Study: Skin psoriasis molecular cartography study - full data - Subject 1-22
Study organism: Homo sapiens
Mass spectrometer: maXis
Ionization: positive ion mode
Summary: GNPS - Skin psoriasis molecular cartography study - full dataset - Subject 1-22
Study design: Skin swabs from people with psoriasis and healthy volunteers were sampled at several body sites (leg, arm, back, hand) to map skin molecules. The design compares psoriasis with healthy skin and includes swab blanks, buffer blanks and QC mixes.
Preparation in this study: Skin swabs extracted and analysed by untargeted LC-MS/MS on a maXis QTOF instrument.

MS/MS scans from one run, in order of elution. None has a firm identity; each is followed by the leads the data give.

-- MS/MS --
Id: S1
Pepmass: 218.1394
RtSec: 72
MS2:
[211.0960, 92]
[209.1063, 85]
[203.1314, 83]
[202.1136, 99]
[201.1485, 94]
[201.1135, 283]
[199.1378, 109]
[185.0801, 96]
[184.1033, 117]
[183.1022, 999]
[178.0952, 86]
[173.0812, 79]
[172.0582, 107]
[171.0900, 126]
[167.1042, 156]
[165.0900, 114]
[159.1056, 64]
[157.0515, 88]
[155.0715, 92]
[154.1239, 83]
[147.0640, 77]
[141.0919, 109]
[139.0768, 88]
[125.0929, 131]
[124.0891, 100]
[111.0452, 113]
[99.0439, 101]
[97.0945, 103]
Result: Tentative composition C10H20NO4+.
Peak formulas, by exact mass: m/z 99.0439 C5H7O2+ (loss of C5H13NO2); m/z 111.0452 C6H7O2+ (loss of C4H13NO2); m/z 141.0919 C8H13O2+ (loss of C2H7NO2); m/z 147.0640 C6H11O4+ (loss of C4H9N); m/z 165.0900 C10H13O2+ (loss of 2 H2O + NH3); m/z 173.0812 C8H13O4+ (loss of C2H7N); m/z 183.1022 C10H15O3+ (loss of H2O + NH3); m/z 201.1135 C10H17O4+ (loss of NH3)

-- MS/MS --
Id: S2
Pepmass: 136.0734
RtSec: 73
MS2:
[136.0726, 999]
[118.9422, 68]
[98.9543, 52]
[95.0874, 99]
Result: Tentative composition C6H11NNaO+. A better scan would help confirm this.

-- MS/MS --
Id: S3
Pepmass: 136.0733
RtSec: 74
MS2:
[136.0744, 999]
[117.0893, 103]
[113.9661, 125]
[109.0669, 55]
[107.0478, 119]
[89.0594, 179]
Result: Tentative composition C6H11NNaO+.

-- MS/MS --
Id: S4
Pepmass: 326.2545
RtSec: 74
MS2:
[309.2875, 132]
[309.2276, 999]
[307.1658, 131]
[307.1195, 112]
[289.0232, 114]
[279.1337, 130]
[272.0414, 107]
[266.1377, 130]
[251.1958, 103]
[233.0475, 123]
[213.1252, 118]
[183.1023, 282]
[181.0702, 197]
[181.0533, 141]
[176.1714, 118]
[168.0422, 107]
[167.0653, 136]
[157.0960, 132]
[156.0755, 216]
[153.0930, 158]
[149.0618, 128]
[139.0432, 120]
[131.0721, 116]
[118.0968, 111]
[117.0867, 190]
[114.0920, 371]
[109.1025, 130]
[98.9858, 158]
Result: Neutral losses: NH3 to 309.2276. Fragments with one fitting formula: 118.0968 C4H12N3O+, 114.0920 C6H12NO+. Candidate ion formulas, none certain: C16H32N5O2+ 0.14. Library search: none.

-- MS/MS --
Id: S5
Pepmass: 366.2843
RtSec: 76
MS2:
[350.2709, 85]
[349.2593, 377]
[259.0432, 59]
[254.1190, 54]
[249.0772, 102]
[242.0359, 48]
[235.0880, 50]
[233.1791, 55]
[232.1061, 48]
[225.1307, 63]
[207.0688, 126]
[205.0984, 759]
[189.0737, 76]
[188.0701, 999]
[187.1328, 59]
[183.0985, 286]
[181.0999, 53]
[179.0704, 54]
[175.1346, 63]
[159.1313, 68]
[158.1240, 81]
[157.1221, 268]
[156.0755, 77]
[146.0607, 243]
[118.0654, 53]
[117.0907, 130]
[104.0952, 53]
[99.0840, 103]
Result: Neutral losses: NH3 to 349.2593. Fragments with one fitting formula: 118.0654 C8H8N+. Formula: undetermined. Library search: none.

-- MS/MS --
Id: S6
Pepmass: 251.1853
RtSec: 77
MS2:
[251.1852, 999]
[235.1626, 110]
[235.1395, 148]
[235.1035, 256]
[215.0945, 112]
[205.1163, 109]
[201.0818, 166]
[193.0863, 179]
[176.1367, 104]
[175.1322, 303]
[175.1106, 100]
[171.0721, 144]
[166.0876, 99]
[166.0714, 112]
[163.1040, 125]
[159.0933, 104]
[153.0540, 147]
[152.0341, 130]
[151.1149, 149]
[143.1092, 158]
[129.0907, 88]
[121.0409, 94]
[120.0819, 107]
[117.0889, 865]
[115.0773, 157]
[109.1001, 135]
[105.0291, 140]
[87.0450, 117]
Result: Formula: undetermined. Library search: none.

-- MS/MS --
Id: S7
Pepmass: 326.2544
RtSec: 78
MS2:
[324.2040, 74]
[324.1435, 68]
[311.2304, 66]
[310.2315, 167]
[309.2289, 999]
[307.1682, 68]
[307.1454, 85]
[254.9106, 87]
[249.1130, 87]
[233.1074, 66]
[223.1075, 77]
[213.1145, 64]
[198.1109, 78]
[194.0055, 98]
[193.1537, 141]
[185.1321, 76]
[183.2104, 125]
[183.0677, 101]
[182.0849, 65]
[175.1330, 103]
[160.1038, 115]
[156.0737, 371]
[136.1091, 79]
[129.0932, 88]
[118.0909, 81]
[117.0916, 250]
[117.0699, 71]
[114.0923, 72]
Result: Neutral losses: NH3 to 309.2289. Fragments with one fitting formula: 117.0916 C6H13O2+, 117.0699 C9H9+, 114.0923 C6H12NO+. Formula: undetermined. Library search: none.

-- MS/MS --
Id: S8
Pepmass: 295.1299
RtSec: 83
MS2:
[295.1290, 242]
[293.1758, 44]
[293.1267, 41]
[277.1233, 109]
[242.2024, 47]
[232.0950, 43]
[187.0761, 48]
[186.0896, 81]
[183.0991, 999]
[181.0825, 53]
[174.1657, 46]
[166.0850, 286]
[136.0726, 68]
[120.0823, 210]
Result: Tentative composition C14H19N2O5+. A better scan would help confirm this.
